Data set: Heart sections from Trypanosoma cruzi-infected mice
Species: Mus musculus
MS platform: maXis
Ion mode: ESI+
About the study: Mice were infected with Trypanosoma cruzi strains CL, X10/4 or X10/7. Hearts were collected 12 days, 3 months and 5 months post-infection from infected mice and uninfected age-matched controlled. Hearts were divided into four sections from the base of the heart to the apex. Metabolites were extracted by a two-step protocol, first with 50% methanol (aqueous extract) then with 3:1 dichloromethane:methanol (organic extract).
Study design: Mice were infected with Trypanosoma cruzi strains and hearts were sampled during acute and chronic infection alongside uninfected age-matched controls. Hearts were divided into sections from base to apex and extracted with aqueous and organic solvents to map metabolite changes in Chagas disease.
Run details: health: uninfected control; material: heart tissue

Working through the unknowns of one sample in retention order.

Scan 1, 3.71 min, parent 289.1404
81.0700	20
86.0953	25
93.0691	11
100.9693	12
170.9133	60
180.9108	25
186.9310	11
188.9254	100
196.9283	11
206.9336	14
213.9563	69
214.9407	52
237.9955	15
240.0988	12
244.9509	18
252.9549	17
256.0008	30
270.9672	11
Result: Fragments with one fitting formula: 86.0953 C5H12N+. No formula scored well. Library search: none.

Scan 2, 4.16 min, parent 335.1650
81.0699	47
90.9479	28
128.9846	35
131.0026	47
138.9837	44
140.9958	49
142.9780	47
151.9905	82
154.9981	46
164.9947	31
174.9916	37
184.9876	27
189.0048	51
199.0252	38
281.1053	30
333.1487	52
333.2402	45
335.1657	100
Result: No formula scored well. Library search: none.

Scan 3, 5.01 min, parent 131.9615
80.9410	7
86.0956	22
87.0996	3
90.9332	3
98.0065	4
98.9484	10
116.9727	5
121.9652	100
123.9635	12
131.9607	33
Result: Reads as inorganic or metal-containing ion. (p = 0.80)

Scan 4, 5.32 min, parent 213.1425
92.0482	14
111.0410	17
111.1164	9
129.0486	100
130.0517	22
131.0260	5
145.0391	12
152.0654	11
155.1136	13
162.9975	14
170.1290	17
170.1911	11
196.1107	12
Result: Fragments with one fitting formula: 111.1164 C8H15+. Tentative formulas, best first: C11H21N2S+ (score 0.09, explains 38%). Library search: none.

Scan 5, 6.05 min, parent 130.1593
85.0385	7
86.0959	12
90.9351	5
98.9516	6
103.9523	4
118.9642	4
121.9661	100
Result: Composition C8H20N+; not identified further. Some main peaks are unassigned, so the spectrum may be mixed.
